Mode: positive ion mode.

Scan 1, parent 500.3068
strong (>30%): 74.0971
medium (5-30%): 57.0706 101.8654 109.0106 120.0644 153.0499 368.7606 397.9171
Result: Best ion formula, uncertain: C22H46NO11+. Another ion of the same compound would help confirm this. Estimated probability 0.79. Retention time: 3.3 min.
Peak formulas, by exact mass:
  57.0706 = C4H9+
  74.0971 = C4H12N+

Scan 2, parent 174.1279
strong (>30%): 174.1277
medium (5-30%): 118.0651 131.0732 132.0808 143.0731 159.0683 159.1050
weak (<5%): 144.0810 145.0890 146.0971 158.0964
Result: Likely 2,2,4-Trimethyl-1,2-dihydroquinoline, CC1=CC(C)(C)Nc2ccccc21 (C12H15N, [M+H]+). Estimated probability 0.71. Retention time: 3.3 min.
Candidates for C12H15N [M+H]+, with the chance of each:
  2,2,4-Trimethyl-1,2-dihydroquinoline, CC1=CC(C)(C)Nc2ccccc21: 0.71
  other: 0.29
Peak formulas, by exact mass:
  118.0651 = C8H8N+ loss of C4H8
  131.0732 = C9H9N+•
  132.0808 = C9H10N+ loss of C3H6
  144.0810 = C10H10N+ loss of C2H6
  145.0890 = C10H11N+•
  146.0971 = C10H12N+ loss of C2H4
  158.0964 = C11H12N+ loss of CH4
  159.1050 = C11H13N+•
  174.1277 = precursor

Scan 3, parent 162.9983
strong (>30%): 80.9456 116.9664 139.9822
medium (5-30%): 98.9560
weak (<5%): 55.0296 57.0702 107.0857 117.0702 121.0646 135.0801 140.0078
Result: Likely inorganic or metal-containing ion. Estimated probability 0.80. Retention time: 3.3 min.

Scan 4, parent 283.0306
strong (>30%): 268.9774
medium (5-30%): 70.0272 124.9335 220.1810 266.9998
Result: Likely inorganic or metal-containing ion. This scan alone may not settle the call. Estimated probability 0.78. Retention time: 3.3 min.

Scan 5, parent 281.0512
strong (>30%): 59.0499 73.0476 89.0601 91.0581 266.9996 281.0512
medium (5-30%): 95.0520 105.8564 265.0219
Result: Likely siloxane background ion. This scan alone may not settle the call. Estimated probability 0.93. Retention time: 3.4 min.

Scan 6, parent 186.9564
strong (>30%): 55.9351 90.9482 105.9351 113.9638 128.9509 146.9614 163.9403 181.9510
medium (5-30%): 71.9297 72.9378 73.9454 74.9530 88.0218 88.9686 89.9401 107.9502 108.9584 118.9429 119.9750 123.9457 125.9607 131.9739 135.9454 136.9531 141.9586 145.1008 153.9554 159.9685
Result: Likely inorganic or metal-containing ion. Estimated probability 0.80. Retention time: 3.4 min.

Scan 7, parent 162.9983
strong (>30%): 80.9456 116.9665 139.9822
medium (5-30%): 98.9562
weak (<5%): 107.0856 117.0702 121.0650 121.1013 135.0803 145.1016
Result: Likely inorganic or metal-containing ion. Estimated probability 0.80. Retention time: 3.5 min.

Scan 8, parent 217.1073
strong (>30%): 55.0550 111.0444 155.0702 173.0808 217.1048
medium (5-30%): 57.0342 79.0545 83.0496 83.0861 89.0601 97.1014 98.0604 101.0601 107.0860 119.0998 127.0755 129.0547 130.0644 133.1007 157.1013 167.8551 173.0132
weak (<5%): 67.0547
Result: C10H17O5+; most likely C10H16O5 as [M+H]+. No structure assigned. Estimated probability 0.77. Retention time: 3.5 min.
Candidates, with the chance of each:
  Lactone G (AA-DEG), O=C1CCCCC(=O)OCCOCCO1 as [M+H]+: 0.30
  bis(2-hydroxyethyl) hexanedioate, O=C(CCCCC(=O)OCCO)OCCO as [M+H-H2O]+: 0.17
  other: 0.53
Peak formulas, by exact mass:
  55.0550 = C4H7+
  57.0342 = C3H5O+
  67.0547 = C5H7+
  79.0545 = C6H7+
  83.0496 = C5H7O+
  83.0861 = C6H11+
  89.0601 = C4H9O2+
  97.1014 = C7H13+
  101.0601 = C5H9O2+
  107.0860 = C8H11+
  111.0444 = C6H7O2+
  127.0755 = C7H11O2+ loss of C3H6O3
  129.0547 = C6H9O3+ loss of C4H8O2
  155.0702 = C8H11O3+ loss of C2H6O2
  173.0808 = C8H13O4+ loss of C2H4O
  217.1048 = precursor

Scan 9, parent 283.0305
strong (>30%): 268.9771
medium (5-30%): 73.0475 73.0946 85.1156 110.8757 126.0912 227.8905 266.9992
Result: Likely inorganic or metal-containing ion. Estimated probability 0.80. Retention time: 3.5 min.

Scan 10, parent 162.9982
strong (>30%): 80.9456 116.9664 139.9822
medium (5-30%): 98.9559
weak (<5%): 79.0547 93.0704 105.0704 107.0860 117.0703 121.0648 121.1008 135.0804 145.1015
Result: Likely inorganic or metal-containing ion. Estimated probability 0.80. Retention time: 3.6 min.

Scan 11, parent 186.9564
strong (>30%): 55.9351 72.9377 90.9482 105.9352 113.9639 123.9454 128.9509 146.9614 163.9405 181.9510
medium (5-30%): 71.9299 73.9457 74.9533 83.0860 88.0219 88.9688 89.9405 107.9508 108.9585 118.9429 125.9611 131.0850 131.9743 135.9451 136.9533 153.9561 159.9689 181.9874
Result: Likely inorganic or metal-containing ion. Estimated probability 0.80. Retention time: 3.6 min.

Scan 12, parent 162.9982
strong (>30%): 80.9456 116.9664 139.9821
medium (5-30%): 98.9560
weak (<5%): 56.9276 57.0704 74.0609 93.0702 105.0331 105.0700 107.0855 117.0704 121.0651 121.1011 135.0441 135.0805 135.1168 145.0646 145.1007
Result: Likely inorganic or metal-containing ion. Estimated probability 0.80. Retention time: 3.7 min.

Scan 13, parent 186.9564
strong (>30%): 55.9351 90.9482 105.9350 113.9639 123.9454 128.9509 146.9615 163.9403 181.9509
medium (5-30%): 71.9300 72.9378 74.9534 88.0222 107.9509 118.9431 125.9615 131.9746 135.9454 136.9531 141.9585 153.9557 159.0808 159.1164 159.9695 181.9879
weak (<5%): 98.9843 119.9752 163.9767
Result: Likely inorganic or metal-containing ion. Estimated probability 0.80. Retention time: 3.7 min.

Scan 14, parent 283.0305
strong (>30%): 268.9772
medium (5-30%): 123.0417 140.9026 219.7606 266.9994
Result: Likely inorganic or metal-containing ion. Estimated probability 0.65. Retention time: 3.7 min.

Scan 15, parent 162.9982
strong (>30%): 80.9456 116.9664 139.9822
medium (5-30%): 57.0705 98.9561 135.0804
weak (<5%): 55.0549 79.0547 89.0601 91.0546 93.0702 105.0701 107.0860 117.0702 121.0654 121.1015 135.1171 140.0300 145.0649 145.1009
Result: Likely inorganic or metal-containing ion. Estimated probability 0.80. Retention time: 3.8 min.

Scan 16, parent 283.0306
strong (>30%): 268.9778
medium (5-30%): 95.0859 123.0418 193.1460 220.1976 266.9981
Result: Likely inorganic or metal-containing ion. This scan alone may not settle the call. Estimated probability 0.78. Retention time: 3.8 min.

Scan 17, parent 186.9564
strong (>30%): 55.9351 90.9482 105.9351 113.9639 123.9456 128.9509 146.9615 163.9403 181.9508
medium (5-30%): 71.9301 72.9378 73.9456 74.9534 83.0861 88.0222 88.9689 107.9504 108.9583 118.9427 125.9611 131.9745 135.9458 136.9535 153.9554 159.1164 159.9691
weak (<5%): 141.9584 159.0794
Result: Likely inorganic or metal-containing ion. Estimated probability 0.80. Retention time: 3.9 min.

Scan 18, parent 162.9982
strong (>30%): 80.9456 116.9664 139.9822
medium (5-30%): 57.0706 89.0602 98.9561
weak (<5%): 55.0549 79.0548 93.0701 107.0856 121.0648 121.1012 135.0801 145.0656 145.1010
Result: Likely inorganic or metal-containing ion. Estimated probability 0.80. Retention time: 3.9 min.

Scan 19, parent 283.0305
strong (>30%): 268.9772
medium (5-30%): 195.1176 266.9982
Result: Likely inorganic or metal-containing ion. This scan alone may not settle the call. Estimated probability 0.78. Retention time: 4.0 min.

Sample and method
Source given for the study: environmental samples
MS platform: Q Exactive HF
Preparation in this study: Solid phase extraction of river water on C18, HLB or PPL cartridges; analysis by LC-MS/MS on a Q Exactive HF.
Sample metadata: material: river water dissolved organic matter; extract: C18 solid phase extraction
Dataset: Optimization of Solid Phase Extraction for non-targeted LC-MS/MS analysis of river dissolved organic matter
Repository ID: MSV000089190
